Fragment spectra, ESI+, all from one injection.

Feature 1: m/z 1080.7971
83.0863 5% C6H11+;
85.1017 16% C6H13+;
87.0445 19% C4H7O2+;
89.0602 100% C4H9O2+;
97.1017 5% C7H13+;
99.1173 3%;
111.1167 4% C8H15+;
117.0912 8% C6H13O2+;
131.0704 4%;
133.0860 36% C6H13O3+;
177.1121 10% C8H17O4+;
217.2733 5%
-> Likely formula C54H110O19 ([M+NH4]+, ion C54H114NO19+). (p = 0.88). Retention 13.9 min.
Candidates for C54H110O19 [M+NH4]+, with the chance of each: 0.48 CCCCCCCCCCCCCCCCCCOCCOCCOCCOCCOCCOCCOCCOCCOCCOCCOCCOCCOCCOCCOCCOCCOCCOCCO; 0.52 not listed

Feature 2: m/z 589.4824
55.0549 17% C4H7+;
57.0705 86% C4H9+;
67.0548 41% C5H7+;
69.0705 24% C5H9+;
71.0861 53% C5H11+;
81.0704 58% C6H9+;
83.0861 30% C6H11+;
85.1016 34% C6H13+;
91.0545 32% C7H7+;
93.0703 21% C7H9+;
95.0860 69% C7H11+;
97.1020 16% C7H13+;
105.0700 30% C8H9+;
107.0858 18% C8H11+;
109.1016 32% C8H13+;
119.0857 43% C9H11+;
121.1012 27% C9H13+;
131.0858 22% C10H11+;
133.1012 38% C10H13+;
135.1168 20% C10H15+;
145.1007 21% C11H13+;
147.1169 40% C11H15+;
149.1326 18% C11H17+;
157.1012 15% C12H13+;
159.1169 26% C12H15+;
161.1325 90% C12H17+;
171.1167 20% C13H15+;
173.1329 19% C13H17+;
175.1481 46% C13H19+;
185.1323 19% C14H17+;
199.1480 16% C15H19+;
231.2105 15% C17H27+;
241.1950 55% C18H25+;
259.2052 79%;
313.2732 100%;
333.2412 20%
-> The ion is C37H65O5+. Likely class: Glycerolipids. (p = 0.99). Retention 13.9 min.

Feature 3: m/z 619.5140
55.0549 28% C4H7+;
57.0706 40% C4H9+;
59.0498 7% C3H7O+;
67.0549 34% C5H7+;
69.0705 66% C5H9+;
71.0497 18% C4H7O+;
71.0861 28% C5H11+;
74.0969 13%;
79.0550 13% C6H7+;
81.0340 8% C5H5O+;
81.0704 72% C6H9+;
83.0861 78% C6H11+;
85.0288 22% C4H5O2+;
85.1019 21% C6H13+;
93.0703 22% C7H9+;
95.0859 78% C7H11+;
97.1016 100% C7H13+;
105.0702 6% C8H9+;
107.0858 6% C8H11+;
109.0288 23% C6H5O2+;
109.1015 53% C8H13+;
111.1171 50% C8H15+;
121.1014 7% C9H13+;
123.1172 26% C9H15+;
125.1326 21% C9H17+;
127.0392 7% C6H7O3+;
137.1322 15% C10H17+;
139.1482 7% C10H19+;
141.0543 13% C7H9O3+;
151.1488 7% C11H19+;
216.9682 9%;
216.9946 9%;
389.4134 6%;
407.4253 16% C28H55O+;
415.4281 7%;
433.4387 6%
-> Likely formula C35H70O8 ([M+H]+, ion C35H71O8+). (p = 0.78). Retention 13.9 min.

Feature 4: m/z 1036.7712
73.0290 2%;
73.0654 10% C4H9O+;
83.0861 3%;
85.1017 18% C6H13+;
87.0446 19% C4H7O2+;
89.0602 100% C4H9O2+;
97.1017 6% C7H13+;
99.1173 2%;
107.0707 2%;
111.1170 3%;
117.0912 8% C6H13O2+;
131.0698 3%;
133.0860 38% C6H13O3+;
177.1119 9% C8H17O4+
-> Likely formula C52H106O18 ([M+NH4]+, ion C52H110NO18+). (p = 0.84). Retention 13.9 min.
Candidates for C52H106O18 [M+NH4]+, with the chance of each: 0.48 CCCCCCCCCCCCCCCCCCOCCOCCOCCOCCOCCOCCOCCOCCOCCOCCOCCOCCOCCOCCOCCOCCOCCO; 0.52 not listed

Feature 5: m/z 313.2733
55.0549 9% C4H7+;
57.0341 33% C3H5O+;
57.0705 100% C4H9+;
67.0549 16% C5H7+;
69.0705 18% C5H9+;
71.0861 75% C5H11+;
81.0704 29% C6H9+;
83.0861 22% C6H11+;
85.1017 47% C6H13+;
89.0602 6%;
93.0705 3%;
95.0859 39% C7H11+;
97.1016 11% C7H13+;
99.1171 2%;
103.0756 5% C5H11O2+;
109.1014 19% C8H13+;
111.1170 3%;
117.0913 3%;
123.1171 7% C9H15+;
131.0857 3%;
135.1171 3%;
137.1319 3%;
145.1012 2%;
159.1178 3%;
173.1328 3%;
239.2365 3%;
257.2477 9% C16H33O2+ (loss of C3H4O);
313.2736 58% C19H37O3+ (precursor)
-> A weak lead: MG 16:0, C19H38O4, [M+H-H2O]+. (p = 0.62). Retention 13.9 min.

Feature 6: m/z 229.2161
53.0028 3%;
55.0549 20% C4H7+;
57.0340 2%;
57.0705 100% C4H9+;
59.0497 3%;
67.0548 6% C5H7+;
69.0705 29% C5H9+;
71.0496 2%;
71.0861 54% C5H11+;
73.0652 3%;
75.0447 6% C3H7O2+;
81.0704 10% C6H9+;
83.0496 7% C5H7O+;
83.0860 15% C6H11+;
85.1017 30% C6H13+;
87.0445 3%;
89.0602 37%;
93.0702 3%;
95.0859 10% C7H11+;
97.0653 4% C6H9O+;
97.1017 7% C7H13+;
101.0598 3%;
103.0757 25% C5H11O2+;
107.0858 3%;
109.1014 5% C8H13+;
111.0806 2%;
111.1170 2%;
117.0913 9% C6H13O2+;
121.1017 4%;
125.0961 2%;
131.1062 2%;
135.1169 3%;
145.1219 3%;
151.0385 3%;
229.2157 11% C14H29O2+ (precursor)
-> Tentatively Myristic acid, CCCCCCCCCCCCCC(=O)O or a related isomer (C14H28O2, [M+H]+). Likely class: Fatty Acyls. (p = 0.65). Retention 13.9 min.
Candidates for C14H28O2 [M+H]+, with the chance of each: 0.30 Myristic acid, CCCCCCCCCCCCCC(=O)O; 0.70 not listed

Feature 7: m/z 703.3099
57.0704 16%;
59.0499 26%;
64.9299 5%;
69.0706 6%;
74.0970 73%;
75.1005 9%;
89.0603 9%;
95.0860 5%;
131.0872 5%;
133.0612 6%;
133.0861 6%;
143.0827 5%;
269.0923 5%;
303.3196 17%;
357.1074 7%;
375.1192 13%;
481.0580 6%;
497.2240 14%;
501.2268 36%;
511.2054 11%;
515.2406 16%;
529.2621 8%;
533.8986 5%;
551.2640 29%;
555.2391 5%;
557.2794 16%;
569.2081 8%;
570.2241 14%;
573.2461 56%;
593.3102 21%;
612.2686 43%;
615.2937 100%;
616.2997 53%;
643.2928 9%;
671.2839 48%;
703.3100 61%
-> Low-mass fragments fit 133.0861 C6H13O3+, 95.0860 C7H11+, 89.0603 C4H9O2+, 74.0970 C4H12N+, 57.0704 C4H9+. No formula scored well. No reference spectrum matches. Retention 13.9 min.

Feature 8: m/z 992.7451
69.0704 4% C5H9+;
71.0861 23% C5H11+;
73.0654 11% C4H9O+;
83.0861 4% C6H11+;
85.1017 18% C6H13+;
87.0445 17% C4H7O2+;
89.0602 100% C4H9O2+;
97.1015 6% C7H13+;
99.1173 3%;
111.1172 3%;
117.0912 7% C6H13O2+;
131.0704 3%;
133.0860 38% C6H13O3+;
177.1120 9% C8H17O4+
-> Tentatively CCCCCCCCCCCCCCCCCCOCCOCCOCCOCCOCCOCCOCCOCCOCCOCCOCCOCCOCCOCCOCCOCCO or a related isomer (C50H102O17, [M+NH4]+). (p = 0.51). Retention 13.9 min.
Candidates for C50H102O17 [M+NH4]+, with the chance of each: 0.51 CCCCCCCCCCCCCCCCCCOCCOCCOCCOCCOCCOCCOCCOCCOCCOCCOCCOCCOCCOCCOCCOCCO; 0.04 CC(C)CCCCCCCCCCCCCCCOCCOCCOCCOCCOCCOCCOCCOCCOCCOCCOCCOCCOCCOCCOCCOCCO; 0.45 not listed

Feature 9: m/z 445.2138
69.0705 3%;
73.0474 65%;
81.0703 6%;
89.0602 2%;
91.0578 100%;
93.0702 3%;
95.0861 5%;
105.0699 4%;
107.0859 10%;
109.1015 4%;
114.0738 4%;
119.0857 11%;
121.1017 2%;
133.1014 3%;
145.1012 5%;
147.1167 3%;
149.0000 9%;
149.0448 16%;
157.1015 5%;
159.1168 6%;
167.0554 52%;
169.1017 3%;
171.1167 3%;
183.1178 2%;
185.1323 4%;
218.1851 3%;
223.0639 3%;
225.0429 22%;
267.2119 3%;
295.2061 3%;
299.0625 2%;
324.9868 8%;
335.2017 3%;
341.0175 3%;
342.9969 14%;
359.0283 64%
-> Low-mass fragments fit 159.1168 C12H15+, 149.0448 C5H9O5+, 119.0857 C9H11+, 107.0859 C8H11+, 81.0703 C6H9+. No formula scored well. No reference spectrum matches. Retention 14.0 min.

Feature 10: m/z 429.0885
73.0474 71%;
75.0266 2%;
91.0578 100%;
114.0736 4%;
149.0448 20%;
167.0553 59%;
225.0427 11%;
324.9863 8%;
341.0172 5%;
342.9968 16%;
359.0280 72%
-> Reads as siloxane background ion. (p = 0.95). Retention 14.0 min.

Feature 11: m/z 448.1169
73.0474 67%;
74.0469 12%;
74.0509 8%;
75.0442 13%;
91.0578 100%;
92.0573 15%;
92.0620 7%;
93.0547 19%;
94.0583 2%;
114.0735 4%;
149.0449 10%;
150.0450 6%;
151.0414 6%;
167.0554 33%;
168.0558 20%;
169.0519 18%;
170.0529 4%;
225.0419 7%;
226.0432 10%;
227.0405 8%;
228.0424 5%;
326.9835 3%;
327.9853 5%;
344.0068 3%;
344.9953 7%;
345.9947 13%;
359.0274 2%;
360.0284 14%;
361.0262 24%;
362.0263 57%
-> Low-mass fragments fit 168.0558 C10H6N3+, 149.0449 C5H9O5+, 93.0547 C3H9O3+, 75.0442 C3H7O2+. No formula scored well. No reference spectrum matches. Retention 14.0 min.

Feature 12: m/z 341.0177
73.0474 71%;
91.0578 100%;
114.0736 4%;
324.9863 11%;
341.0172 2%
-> Reads as metal adduct ion. (p = 0.82). Retention 14.1 min.

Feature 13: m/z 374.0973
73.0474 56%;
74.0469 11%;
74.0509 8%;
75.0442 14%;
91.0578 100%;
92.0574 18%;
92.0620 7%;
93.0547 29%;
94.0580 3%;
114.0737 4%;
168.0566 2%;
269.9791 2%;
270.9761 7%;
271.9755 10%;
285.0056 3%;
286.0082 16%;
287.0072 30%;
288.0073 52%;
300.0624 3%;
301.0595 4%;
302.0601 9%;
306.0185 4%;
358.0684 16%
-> Low-mass fragments fit 93.0547 C3H9O3+, 75.0442 C3H7O2+. No formula scored well. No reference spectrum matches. Retention 14.1 min.

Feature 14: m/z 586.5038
55.0550 4%;
57.0705 5% C4H9+;
67.0548 5% C5H7+;
69.0705 10% C5H9+;
79.0547 5% C6H7+;
81.0704 8% C6H9+;
82.0655 3%;
83.0860 9% C6H11+;
84.0449 20% C4H6NO+;
93.0704 10% C7H9+;
95.0860 7% C7H11+;
97.1017 6% C7H13+;
98.0604 11% C5H8NO+;
102.0554 15% C4H8NO2+;
105.0701 3%;
107.0858 8% C8H11+;
109.1016 4% C8H13+;
110.0603 22% C6H8NO+;
112.0761 10% C6H10NO+;
114.0553 25% C5H8NO2+;
119.0857 4% C9H11+;
121.0650 4% C8H9O+;
121.1011 6% C9H13+;
132.0656 10% C5H10NO3+;
133.1009 3%;
135.0808 4%;
135.1165 4% C10H15+;
149.0962 4%;
250.2526 3%;
272.2586 6% C16H34NO2+;
278.2479 43% C18H32NO+;
279.2303 4%;
296.2583 100% C18H34NO2+;
314.2686 8%;
550.4832 18% C34H64NO4+ (loss of 2 H2O);
568.4935 6% C34H66NO5+ (loss of H2O)
-> A weak lead: Cer 34:1;O5, C34H67NO6, [M+H]+. (p = 0.78). Retention 14.1 min.

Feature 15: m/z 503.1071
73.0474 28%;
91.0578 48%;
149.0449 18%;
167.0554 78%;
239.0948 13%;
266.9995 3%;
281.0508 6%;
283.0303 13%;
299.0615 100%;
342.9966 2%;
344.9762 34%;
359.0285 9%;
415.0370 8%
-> Reads as siloxane background ion. (p = 0.95). Retention 14.1 min.

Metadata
Source: Rivularia sp.
Instrument: Q Exactive HF
Sample metadata: material: cyanobacterial biofilm crude extract
Study: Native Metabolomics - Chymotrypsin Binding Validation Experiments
Keywords: Native Metabolomics, Protease Binder, Protein-Metabolite Interaction
Accession: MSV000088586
